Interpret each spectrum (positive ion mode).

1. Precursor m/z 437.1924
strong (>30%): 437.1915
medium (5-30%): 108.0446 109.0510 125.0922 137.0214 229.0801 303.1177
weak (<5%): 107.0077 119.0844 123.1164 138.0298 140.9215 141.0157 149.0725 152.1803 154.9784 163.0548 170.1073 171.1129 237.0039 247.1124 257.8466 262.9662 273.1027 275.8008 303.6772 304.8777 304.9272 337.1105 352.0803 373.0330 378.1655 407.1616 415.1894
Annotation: Best ion formula, uncertain: C24H30NaO6+. (p = 0.63). RT 895 s.
Ranked candidates for C24H30O6 [M+Na]+: Dimethyldibenzylidene sorbitol, Cc1ccc(C2OC3COC(c4ccc(C)c(C)c4)OC3C(C(O)CO)O2)cc1C, p=0.18; CCc1ccc(C2OC3COC(c4ccc(CC)cc4)OC3C(C(O)CO)O2)cc1, p=0.09; other, p=0.73
Peak formulas, by exact mass: 119.0844 = C9H11+; 123.1164 = C9H15+; 125.0922 = C6H14NaO+; 137.0214 = C7H5O3+; 141.0157 = C4H6NaO4+; 170.1073 = C13H14+•; 247.1124 = C9H20NaO6+; 303.1177 = C15H20NaO5+; 437.1915 = C24H30NaO6+ precursor

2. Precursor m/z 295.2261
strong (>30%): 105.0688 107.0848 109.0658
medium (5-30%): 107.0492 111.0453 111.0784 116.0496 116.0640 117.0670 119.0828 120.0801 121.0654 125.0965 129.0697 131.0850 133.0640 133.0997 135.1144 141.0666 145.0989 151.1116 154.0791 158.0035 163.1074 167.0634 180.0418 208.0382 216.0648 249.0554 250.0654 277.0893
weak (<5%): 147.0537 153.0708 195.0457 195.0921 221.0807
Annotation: Small ions: 151.1116 C10H15O+, 125.0965 C8H13O+, 107.0848 C8H11+, 107.0492 C7H7O+, 105.0688 C8H9+. No formula scored well. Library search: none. RT 897 s.

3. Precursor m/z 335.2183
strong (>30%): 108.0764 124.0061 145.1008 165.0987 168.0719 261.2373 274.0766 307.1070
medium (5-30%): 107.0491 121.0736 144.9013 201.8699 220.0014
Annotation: Small ions: 107.0491 C7H7O+. No formula scored well. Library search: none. RT 901 s.

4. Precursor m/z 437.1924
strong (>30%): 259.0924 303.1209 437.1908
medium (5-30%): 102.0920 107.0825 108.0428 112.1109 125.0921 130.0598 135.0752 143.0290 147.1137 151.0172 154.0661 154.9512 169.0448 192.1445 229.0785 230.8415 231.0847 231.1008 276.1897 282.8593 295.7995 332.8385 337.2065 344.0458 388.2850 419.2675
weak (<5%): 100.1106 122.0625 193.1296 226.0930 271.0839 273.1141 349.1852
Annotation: Small ions: 112.1109 C7H14N+, 102.0920 C5H12NO+. No formula scored well. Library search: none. RT 909 s.

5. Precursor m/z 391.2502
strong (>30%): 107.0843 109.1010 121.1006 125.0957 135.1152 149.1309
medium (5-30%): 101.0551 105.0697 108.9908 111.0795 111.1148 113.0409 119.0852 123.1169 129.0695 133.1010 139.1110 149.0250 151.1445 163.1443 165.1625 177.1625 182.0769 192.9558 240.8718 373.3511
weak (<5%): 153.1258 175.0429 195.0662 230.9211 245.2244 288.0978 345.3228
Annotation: Best ion formula, uncertain: C20H39O5S+. (p = 0.51). RT 920 s.
Peak formulas, by exact mass: 105.0697 = C8H9+; 107.0843 = C8H11+; 109.1010 = C8H13+; 111.0795 = C7H11O+; 113.0409 = C6H9S+; 119.0852 = C9H11+; 121.1006 = C9H13+; 123.1169 = C9H15+; 125.0957 = C8H13O+; 129.0695 = C10H9+; 133.1010 = C10H13+; 135.1152 = C10H15+; 139.1110 = C9H15O+; 149.0250 = C5H9O3S+; 149.1309 = C11H17+; 153.1258 = C10H17O+; 165.1625 = C12H21+; 177.1625 = C13H21+; 195.0662 = C7H15O4S+; 245.2244 = C18H29+

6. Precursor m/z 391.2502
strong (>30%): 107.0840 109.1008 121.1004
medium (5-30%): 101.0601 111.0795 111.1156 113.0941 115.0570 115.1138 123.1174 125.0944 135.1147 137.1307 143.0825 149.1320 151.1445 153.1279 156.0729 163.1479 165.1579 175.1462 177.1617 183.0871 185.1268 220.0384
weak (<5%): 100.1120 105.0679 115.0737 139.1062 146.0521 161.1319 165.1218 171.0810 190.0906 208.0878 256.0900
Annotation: Best ion formula, uncertain: C20H39O5S+. (p = 0.51). RT 925 s.
Peak formulas, by exact mass: 101.0601 = C5H9O2+; 107.0840 = C8H11+; 109.1008 = C8H13+; 111.0795 = C7H11O+; 111.1156 = C8H15+; 115.0570 = C6H11S+; 115.0737 = C6H11O2+; 121.1004 = C9H13+; 125.0944 = C8H13O+; 137.1307 = C10H17+; 149.1320 = C11H17+; 163.1479 = C12H19+; 175.1462 = C13H19+; 177.1617 = C13H21+

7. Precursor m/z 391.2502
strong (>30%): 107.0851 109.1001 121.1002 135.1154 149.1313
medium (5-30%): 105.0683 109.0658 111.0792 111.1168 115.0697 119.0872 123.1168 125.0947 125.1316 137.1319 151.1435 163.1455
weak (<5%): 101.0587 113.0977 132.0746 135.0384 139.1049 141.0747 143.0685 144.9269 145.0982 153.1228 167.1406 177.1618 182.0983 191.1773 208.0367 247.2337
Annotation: Best ion formula, uncertain: C20H39O5S+. (p = 0.51). RT 929 s.
Peak formulas, by exact mass: 101.0587 = C5H9O2+; 105.0683 = C8H9+; 107.0851 = C8H11+; 109.1001 = C8H13+; 111.0792 = C7H11O+; 111.1168 = C8H15+; 119.0872 = C6H15S+; 121.1002 = C9H13+; 123.1168 = C9H15+; 125.0947 = C8H13O+; 125.1316 = C9H17+; 135.1154 = C10H15+; 137.1319 = C10H17+; 149.1313 = C11H17+; 191.1773 = C14H23+

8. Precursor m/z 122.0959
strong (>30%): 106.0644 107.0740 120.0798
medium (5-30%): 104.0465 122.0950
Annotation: Tentatively N,N-Dimethylaniline, CN(C)c1ccccc1 or a related isomer (C8H11N, [M+H]+). RT 930 s.

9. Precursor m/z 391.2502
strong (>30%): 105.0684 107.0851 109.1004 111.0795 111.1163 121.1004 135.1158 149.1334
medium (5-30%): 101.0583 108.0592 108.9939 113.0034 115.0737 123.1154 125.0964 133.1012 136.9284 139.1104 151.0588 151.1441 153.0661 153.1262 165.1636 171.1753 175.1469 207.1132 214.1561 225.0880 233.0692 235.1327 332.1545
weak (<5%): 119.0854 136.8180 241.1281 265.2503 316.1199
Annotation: Best ion formula, uncertain: C20H39O5S+. (p = 0.51). RT 934 s.
Peak formulas, by exact mass: 101.0583 = C5H9O2+; 105.0684 = C8H9+; 107.0851 = C8H11+; 108.9939 = C2H5O3S+; 109.1004 = C8H13+; 111.0795 = C7H11O+; 111.1163 = C8H15+; 115.0737 = C6H11O2+; 119.0854 = C9H11+; 121.1004 = C9H13+; 123.1154 = C9H15+; 125.0964 = C8H13O+; 133.1012 = C10H13+; 135.1158 = C10H15+; 139.1104 = C9H15O+; 151.0588 = C5H11O5+; 153.1262 = C10H17O+; 165.1636 = C12H21+; 175.1469 = C13H19+; 265.2503 = C18H33O+

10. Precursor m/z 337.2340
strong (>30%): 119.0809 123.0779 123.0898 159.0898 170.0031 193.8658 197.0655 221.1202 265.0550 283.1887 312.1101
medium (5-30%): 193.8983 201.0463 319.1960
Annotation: Best ion formula, uncertain: C18H34NaO4+. Another ion of the same compound would help confirm this. Some main peaks are unassigned, so the spectrum may be mixed. RT 938 s.

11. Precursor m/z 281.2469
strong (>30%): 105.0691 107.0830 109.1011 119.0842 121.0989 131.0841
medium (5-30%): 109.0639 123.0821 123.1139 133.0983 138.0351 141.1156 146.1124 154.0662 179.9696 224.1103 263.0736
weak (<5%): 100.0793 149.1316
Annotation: C18H33O2+; most likely C18H32O2 as [M+H]+. No structure assigned. A better scan would help confirm this. (p = 0.74). RT 939 s.
Peak formulas, by exact mass: 105.0691 = C8H9+; 109.0639 = C7H9O+; 109.1011 = C8H13+; 119.0842 = C9H11+; 131.0841 = C10H11+

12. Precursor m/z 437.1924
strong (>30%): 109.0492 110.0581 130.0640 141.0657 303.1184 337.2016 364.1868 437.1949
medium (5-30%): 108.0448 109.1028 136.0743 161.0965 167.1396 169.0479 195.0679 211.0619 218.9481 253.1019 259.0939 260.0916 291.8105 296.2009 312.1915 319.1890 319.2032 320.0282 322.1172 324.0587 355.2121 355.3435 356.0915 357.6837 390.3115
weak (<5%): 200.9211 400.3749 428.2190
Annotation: Candidate ion formulas, none certain: C22H30KN4O3+ (87% of fragment height). The first would be C22H30N4O3 as [M+K]+. Under C22H30KN4O3+: fragment formulas: 355.2121 C20H27N4O2+, 303.1184 C13H20KN4O2+, 296.2009 C20H26NO+, 259.0939 C11H16KN4O+, 211.0619 C11H12KN2+, 169.0479 C4H10KN4O+, 136.0743 C8H10NO+, 130.0640 C9H8N+, 109.0492 C4H5N4+, 108.0448 C6H6NO+. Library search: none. RT 940 s.

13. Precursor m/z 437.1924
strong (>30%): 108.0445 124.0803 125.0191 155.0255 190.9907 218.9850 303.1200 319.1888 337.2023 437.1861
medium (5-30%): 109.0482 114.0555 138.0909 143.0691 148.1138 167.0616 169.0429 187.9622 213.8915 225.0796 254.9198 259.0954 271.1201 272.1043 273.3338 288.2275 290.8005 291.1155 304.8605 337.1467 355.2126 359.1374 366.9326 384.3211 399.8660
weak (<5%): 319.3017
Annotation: Small ions: 114.0555 C5H8NO2+, 109.0482 C3H9O4+, 108.0445 C6H6NO+. No formula scored well. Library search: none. RT 944 s.

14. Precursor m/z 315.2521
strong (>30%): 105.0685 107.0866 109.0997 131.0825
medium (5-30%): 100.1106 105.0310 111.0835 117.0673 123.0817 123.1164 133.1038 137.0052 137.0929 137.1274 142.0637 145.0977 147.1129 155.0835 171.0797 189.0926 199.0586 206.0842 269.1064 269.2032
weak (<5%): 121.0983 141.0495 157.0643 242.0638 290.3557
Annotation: C18H35O4+; most likely C18H34O4 as [M+H]+. No structure assigned. RT 945 s.

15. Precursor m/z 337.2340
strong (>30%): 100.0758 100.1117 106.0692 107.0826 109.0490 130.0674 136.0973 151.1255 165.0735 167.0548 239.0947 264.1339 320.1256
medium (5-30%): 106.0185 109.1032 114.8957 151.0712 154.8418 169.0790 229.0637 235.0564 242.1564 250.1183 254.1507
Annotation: Best ion formula, uncertain: C18H34NaO4+. Another ion of the same compound would help confirm this. Some main peaks are unassigned, so the spectrum may be mixed. RT 947 s.

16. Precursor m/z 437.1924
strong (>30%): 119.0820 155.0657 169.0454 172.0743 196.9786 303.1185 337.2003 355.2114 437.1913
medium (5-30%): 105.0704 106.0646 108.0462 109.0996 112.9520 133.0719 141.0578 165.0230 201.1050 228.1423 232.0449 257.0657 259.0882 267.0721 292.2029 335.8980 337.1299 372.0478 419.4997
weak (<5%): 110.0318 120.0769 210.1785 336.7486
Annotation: Small ions: 106.0646 C7H8N+, 105.0704 C8H9+. No formula scored well. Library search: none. RT 948 s.

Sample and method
Species named by the depositors: Environmental
Acquired on: Agilent 6545 LC/Q-TOF
Medium: GAM medium
Treatment: CortisoneAcetate
Title: Drug metabolism by the human gut microbiome
